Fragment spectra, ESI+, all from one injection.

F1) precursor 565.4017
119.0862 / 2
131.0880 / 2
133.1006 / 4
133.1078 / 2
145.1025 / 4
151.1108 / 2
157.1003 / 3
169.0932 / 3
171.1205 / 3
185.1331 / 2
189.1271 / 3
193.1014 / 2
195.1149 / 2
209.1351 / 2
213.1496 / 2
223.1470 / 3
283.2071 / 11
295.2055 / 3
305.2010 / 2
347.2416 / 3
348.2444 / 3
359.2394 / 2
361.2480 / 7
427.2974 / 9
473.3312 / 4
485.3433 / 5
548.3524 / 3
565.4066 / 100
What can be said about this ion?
Ion formula C40H53O2+; adduct and structure open. This scan alone may not settle the call. RT = 262 s

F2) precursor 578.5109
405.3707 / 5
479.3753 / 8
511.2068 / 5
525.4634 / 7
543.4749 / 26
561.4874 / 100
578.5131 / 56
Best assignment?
Best ion formula, uncertain: C36H68NO4+. This scan alone may not settle the call. RT = 263 s.
Peak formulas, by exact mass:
  578.5131: precursor
  561.4874: C36H65O4+ (loss of NH3)
Chance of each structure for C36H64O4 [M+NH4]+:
  CCCCCCC1C=CC(CCCCCCCC(=O)O)C(C=CCCCCCCCC(=O)O)C1CCCCCC: 15%
  CCCCCC=CCC1C(CCCCCC)C=CC(CCCCCCCC(=O)O)C1CCCCCCCC(=O)O: 6%
  CCCCCC1C=CC(CCCCCCCCC(=O)O)C(C=CCCCCCCCCC(=O)O)C1CCCCC: 4%
  other: 75%

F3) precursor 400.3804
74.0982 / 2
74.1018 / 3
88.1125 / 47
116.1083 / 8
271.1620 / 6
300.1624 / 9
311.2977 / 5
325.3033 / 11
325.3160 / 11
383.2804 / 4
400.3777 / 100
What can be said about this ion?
Best ion formula, uncertain: C24H50NO3+. This scan alone may not settle the call. RT = 263 s

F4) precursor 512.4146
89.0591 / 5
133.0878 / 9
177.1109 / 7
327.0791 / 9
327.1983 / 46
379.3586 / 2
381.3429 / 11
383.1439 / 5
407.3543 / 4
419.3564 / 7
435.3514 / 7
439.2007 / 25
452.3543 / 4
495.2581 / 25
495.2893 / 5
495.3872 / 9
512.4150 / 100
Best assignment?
Best ion formula, uncertain: C26H58NO8+. This scan alone may not settle the call. RT = 264 s

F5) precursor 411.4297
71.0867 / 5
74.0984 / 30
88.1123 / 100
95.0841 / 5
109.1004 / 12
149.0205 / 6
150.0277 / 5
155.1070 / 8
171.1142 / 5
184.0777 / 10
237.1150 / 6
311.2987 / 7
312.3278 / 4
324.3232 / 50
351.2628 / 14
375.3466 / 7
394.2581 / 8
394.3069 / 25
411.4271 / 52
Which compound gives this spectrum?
Low-mass fragments fit 155.1070 C9H15O2+, 88.1123 C5H14N+. RT = 266 s

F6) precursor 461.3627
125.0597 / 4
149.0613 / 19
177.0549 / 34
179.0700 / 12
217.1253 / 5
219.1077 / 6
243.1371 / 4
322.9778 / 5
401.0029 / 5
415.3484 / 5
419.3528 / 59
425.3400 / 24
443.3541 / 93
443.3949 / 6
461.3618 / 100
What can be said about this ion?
Ion C29H49O4+, likely [M+H]+ of C29H48O4; structure open. RT = 267 s.
Peak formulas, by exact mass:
  461.3618: precursor
  443.3541: C29H47O3+ (loss of H2O)
  425.3400: C29H45O2+ (loss of 2 H2O)
  419.3528: C27H47O3+ (loss of C2H2O)
  243.1371: C16H19O2+
  179.0700: C10H11O3+
  177.0549: C10H9O3+
  125.0597: C7H9O2+
Chance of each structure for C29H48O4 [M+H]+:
  Cc1c(O)c(C)c(C(=O)O)c2c1CCC(C)(CCCC(C)CCCC(C)CCCC(C)C)O2: 6%
  Cc1c(C)c2c(c(C(=O)O)c1O)CCC(C)(CCCC(C)CCCC(C)CCCC(C)C)O2: 5%
  other: 89%

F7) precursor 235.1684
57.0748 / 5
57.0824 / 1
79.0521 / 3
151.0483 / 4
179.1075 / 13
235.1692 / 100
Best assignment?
Ion C15H23O2+, likely [M+H]+ of C15H22O2; structure open. RT = 268 s.
Peak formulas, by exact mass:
  235.1692: precursor
  179.1075: C11H15O2+ (loss of C4H8)

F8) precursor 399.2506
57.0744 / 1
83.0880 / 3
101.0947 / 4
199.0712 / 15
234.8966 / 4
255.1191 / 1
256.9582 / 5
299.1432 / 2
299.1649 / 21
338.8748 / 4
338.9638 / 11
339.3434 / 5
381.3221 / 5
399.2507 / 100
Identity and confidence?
Best ion formula, uncertain: C18H40O7P+. The call may need more than this one scan. RT = 269 s

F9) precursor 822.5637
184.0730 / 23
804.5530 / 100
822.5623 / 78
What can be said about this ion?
Probably PC 38:6;O, C46H80NO9P, as [M+H]+. RT = 270 s.
Peak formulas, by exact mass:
  822.5623: precursor
  804.5530: C46H79NO8P+ (loss of H2O)
  184.0730: C5H15NO4P+

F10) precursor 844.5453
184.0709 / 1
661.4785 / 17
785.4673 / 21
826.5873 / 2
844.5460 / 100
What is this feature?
Best ion formula, uncertain: C46H80NNaO9P+. This ion alone may not settle the call. RT = 270 s

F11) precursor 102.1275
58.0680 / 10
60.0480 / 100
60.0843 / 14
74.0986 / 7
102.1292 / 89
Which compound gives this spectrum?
Best ion formula, uncertain: C6H16N+. May be an in-source fragment. RT = 271 s

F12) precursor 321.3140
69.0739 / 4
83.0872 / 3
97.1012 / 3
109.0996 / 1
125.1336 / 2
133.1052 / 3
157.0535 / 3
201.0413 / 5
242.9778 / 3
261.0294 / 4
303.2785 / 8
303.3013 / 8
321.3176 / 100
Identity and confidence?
Low-mass fragments fit 97.1012 C7H13+. RT = 271 s

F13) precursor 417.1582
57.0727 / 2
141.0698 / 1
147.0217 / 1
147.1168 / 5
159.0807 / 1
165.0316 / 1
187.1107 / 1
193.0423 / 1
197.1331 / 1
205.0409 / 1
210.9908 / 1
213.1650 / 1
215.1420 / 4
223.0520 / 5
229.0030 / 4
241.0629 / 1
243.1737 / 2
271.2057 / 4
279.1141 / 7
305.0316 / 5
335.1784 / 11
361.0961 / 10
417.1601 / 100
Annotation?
[M+H]+ of C19H30O6P2; best candidate, uncertain: CC(C)(C)c1ccc(OP2OCC3(COP(O)OC3)CO2)c(C(C)(C)C)c1. RT = 271 s.
Peak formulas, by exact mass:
  417.1601: precursor
  361.0961: C15H23O6P2+ (loss of C4H8)
  335.1784: C19H28O3P+ (loss of H3O3P)
  243.1737: C17H23O+
  229.0030: C5H11O6P2+
  223.0520: C11H12O3P+
  213.1650: C16H21+
  197.1331: C15H17+
  159.0807: C11H11O+
  147.1168: C11H15+
  147.0217: C5H8O3P+
  141.0698: C11H9+
Chance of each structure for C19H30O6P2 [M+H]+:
  CC(C)(C)c1ccc(OP2OCC3(COP(O)OC3)CO2)c(C(C)(C)C)c1: 57%
  other: 43%

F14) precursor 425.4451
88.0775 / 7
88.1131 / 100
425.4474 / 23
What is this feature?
Low-mass fragments fit 88.1131 C5H14N+. Candidate ion formulas, none certain: C27H57N2O+, score 0.25. RT = 272 s

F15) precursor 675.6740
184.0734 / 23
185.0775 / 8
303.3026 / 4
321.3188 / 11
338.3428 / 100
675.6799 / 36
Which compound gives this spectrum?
Possibly a dimer of the ion at 338.3428. Candidate ion formulas, none certain: C44H87N2O2+, score 0.25. RT = 273 s

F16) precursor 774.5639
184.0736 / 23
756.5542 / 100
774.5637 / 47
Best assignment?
Probably PC 34:2;O, C42H80NO9P, as [M+H]+. RT = 273 s.
Peak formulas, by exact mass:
  774.5637: precursor
  756.5542: C42H79NO8P+ (loss of H2O)
  184.0736: C5H15NO4P+

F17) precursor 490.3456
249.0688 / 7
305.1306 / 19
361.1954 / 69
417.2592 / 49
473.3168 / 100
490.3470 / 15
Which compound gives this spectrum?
Best ion formula, uncertain: C29H49NO3P+. Likely class: Benzene and substituted derivatives. RT = 276 s.
Peak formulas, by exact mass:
  490.3470: precursor
  473.3168: C29H46O3P+ (loss of NH3)
  361.1954: C21H30O3P+
  305.1306: C17H22O3P+
  249.0688: C13H14O3P+
Chance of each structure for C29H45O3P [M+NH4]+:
  bis(2,4-ditert-butylphenyl) methyl phosphite, COP(Oc1ccc(C(C)(C)C)cc1C(C)(C)C)Oc1ccc(C(C)(C)C)cc1C(C)(C)C: 30%
  CC(C)(C)c1ccc(OP(C)(=O)Oc2ccc(C(C)(C)C)cc2C(C)(C)C)c(C(C)(C)C)c1: 11%
  other: 59%

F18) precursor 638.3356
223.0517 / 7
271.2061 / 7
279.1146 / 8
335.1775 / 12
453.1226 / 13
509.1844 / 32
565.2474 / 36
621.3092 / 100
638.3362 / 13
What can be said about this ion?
Best ion formula, uncertain: C33H54NO7P2+. RT = 277 s.
Peak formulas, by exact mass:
  638.3362: precursor
  621.3092: C33H51O7P2+ (loss of NH3)
  565.2474: C29H43O7P2+ (loss of C4H11N)
  509.1844: C25H35O7P2+
  453.1226: C21H27O7P2+
  335.1775: C19H28O3P+
  279.1146: C15H20O3P+
  271.2061: C19H27O+
  223.0517: C11H12O3P+
Chance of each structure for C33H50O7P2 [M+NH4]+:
  CC(C)(C)c1ccc(OP2OCC3(CO2)COP(=O)(Oc2ccc(C(C)(C)C)cc2C(C)(C)C)OC3)c(C(C)(C)C)c1: 39%
  other: 61%

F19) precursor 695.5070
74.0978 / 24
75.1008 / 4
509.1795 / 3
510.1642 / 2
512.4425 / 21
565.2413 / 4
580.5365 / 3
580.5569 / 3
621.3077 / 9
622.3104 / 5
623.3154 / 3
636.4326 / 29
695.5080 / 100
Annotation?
Ion formula C37H73N2NaO6P+; adduct and structure open. RT = 277 s

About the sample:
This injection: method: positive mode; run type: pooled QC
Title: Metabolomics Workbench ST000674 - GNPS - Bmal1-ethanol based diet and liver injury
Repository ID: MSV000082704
